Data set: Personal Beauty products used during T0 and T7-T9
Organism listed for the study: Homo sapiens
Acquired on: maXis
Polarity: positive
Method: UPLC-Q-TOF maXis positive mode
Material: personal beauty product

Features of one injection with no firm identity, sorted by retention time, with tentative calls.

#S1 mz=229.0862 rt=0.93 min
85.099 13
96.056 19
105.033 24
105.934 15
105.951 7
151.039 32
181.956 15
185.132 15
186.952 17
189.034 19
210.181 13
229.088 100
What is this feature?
Ion C14H13O3+, likely [M+H]+ of C14H12O3; structure open.

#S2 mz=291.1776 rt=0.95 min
81.071 10 C6H9+
110.973 9
133.059 9
135.101 8 C6H15O3+ loss of C6H13NaO3
143.993 10
157.084 100 C6H14NaO3+ loss of C6H14O3
158.085 18
159.088 11
161.058 33
162.058 9
162.165 4
179.077 21
185.979 6
249.180 8
254.984 8
275.262 3
Identity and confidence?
Ion formula probably C12H28NaO6+. This ion alone may not settle the call.

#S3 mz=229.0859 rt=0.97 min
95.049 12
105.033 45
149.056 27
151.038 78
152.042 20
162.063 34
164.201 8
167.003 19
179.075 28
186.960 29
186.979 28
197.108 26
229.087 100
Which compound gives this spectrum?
Ion C14H13O3+, likely [M+H]+ of C14H12O3; structure open.

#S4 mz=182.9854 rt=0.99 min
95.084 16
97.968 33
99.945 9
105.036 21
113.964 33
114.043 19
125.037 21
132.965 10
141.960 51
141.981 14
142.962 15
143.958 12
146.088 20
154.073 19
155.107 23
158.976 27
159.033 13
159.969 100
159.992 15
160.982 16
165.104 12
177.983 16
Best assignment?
Likely inorganic or metal-containing ion. This scan alone may not settle the call.

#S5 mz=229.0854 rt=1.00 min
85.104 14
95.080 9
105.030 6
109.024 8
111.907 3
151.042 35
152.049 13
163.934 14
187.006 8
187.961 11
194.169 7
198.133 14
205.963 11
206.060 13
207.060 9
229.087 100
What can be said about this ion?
Composition C14H13O3+; not identified further. This scan alone may not settle the call. Some main peaks are unassigned, so the spectrum may be mixed.

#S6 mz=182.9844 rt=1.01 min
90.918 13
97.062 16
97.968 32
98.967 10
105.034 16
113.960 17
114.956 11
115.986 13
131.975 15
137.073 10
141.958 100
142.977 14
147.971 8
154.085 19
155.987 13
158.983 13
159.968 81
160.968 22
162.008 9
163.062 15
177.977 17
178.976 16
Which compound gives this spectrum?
Likely inorganic or metal-containing ion.

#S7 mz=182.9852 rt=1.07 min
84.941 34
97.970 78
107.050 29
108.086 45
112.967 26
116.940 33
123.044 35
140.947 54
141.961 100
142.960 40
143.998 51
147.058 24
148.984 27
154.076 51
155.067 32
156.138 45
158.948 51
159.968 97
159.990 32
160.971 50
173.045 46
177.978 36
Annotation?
Likely inorganic or metal-containing ion. This scan alone may not settle the call.

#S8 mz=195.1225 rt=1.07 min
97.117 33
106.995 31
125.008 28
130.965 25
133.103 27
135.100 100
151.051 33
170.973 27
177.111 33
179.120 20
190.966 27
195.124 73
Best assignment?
Ion formula probably C8H19O5+. Some main peaks are unassigned, so the spectrum may be mixed.

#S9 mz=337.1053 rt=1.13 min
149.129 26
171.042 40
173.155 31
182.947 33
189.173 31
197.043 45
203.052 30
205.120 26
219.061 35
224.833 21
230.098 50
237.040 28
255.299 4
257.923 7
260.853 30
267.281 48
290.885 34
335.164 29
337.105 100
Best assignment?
Composition C18H18NaO5+; not identified further. This ion alone may not settle the call. Some main peaks are unassigned, so the spectrum may be mixed.

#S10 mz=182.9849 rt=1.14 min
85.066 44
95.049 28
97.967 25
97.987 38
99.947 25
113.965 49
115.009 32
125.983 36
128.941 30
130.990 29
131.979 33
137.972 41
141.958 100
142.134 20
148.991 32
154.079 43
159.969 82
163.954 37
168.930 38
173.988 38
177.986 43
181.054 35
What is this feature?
Likely inorganic or metal-containing ion. This scan alone may not settle the call.

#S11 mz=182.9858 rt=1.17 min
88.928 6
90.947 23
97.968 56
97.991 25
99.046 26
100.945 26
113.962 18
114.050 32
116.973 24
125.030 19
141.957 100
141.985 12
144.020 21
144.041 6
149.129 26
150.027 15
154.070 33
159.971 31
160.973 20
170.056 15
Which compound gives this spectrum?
Likely inorganic or metal-containing ion. This scan alone may not settle the call.

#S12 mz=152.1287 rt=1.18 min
93.033 6
99.080 8 C6H11O+ loss of 2 H2O + NH3
112.113 11
114.984 7
117.091 51 C6H13O2+ loss of H2O + NH3
118.093 7
121.034 10
125.052 10
129.020 7
134.903 4
134.987 9
135.101 100 C6H15O3+ loss of NH3
135.129 8
135.923 2
136.106 17
152.130 25
What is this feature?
Ion C6H18NO3+, likely [M+NH4]+ of C6H14O3; structure open.
Chance of each structure for C6H14O3 [M+NH4]+: 1,1'-oxydi-2-propanol, CC(O)COCC(C)O, p=17%; poly(propylene glycol) macromolecule, CC(O)COC(C)CO, p=12%; 3-(3-hydroxypropoxy)propan-1-ol, OCCCOCCCO, p=7%; none of these, p=64%

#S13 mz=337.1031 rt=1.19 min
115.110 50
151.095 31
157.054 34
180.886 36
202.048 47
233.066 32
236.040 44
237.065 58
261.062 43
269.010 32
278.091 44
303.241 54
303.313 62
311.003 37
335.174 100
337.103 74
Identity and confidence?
Composition C18H18NaO5+; not identified further. This ion alone may not settle the call. Some main peaks are unassigned, so the spectrum may be mixed.

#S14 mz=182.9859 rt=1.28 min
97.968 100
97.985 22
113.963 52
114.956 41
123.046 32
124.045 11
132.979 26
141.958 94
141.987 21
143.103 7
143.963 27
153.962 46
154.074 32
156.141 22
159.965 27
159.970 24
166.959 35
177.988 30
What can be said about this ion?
Likely inorganic or metal-containing ion. This scan alone may not settle the call.

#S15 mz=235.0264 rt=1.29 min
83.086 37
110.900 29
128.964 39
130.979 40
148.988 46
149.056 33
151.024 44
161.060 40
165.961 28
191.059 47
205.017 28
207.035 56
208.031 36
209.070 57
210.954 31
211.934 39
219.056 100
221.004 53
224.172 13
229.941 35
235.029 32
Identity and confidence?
Precursor loses CH2O to 205.017. Low-mass fragments fit 83.086 C6H11+.

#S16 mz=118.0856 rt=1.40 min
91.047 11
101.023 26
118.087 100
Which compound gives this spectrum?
Ion formula probably C5H12NO2+. This scan alone may not settle the call.

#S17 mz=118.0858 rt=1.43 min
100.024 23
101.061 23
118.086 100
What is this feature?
Ion formula probably C5H12NO2+. This scan alone may not settle the call.

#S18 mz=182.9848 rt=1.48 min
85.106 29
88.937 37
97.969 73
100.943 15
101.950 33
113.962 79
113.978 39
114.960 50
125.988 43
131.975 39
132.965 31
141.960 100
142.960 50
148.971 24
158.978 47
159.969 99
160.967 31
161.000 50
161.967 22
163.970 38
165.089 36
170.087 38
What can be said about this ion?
Likely inorganic or metal-containing ion. This scan alone may not settle the call.

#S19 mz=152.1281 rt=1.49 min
98.989 10
106.993 19
107.050 23
117.091 62 C6H13O2+ loss of H2O + NH3
118.091 15
130.034 19
135.102 100 C6H15O3+ loss of NH3
135.120 22
136.101 14
136.938 16
152.130 13
What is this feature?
Ion C6H18NO3+, likely [M+NH4]+ of C6H14O3; structure open. This scan alone may not settle the call.
Chance of each structure for C6H14O3 [M+NH4]+: 1,1'-oxydi-2-propanol, CC(O)COCC(C)O, p=12%; 2-(2-Ethoxyethoxy)ethanol, CCOCCOCCO, p=9%; none of these, p=79%

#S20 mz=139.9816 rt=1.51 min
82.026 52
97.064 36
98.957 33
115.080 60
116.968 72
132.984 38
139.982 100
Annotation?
Likely inorganic or metal-containing ion. This scan alone may not settle the call.

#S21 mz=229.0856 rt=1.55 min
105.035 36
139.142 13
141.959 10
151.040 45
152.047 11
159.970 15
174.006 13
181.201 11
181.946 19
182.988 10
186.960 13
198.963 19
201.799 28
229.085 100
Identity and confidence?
Ion C14H13O3+, likely [M+H]+ of C14H12O3; structure open.

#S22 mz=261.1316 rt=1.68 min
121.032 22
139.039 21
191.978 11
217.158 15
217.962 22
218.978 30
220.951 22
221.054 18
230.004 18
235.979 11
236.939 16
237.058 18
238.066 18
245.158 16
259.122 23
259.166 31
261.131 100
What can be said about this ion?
Ion formula probably C10H22NaO6+. This ion alone may not settle the call. Some main peaks are unassigned, so the spectrum may be mixed.
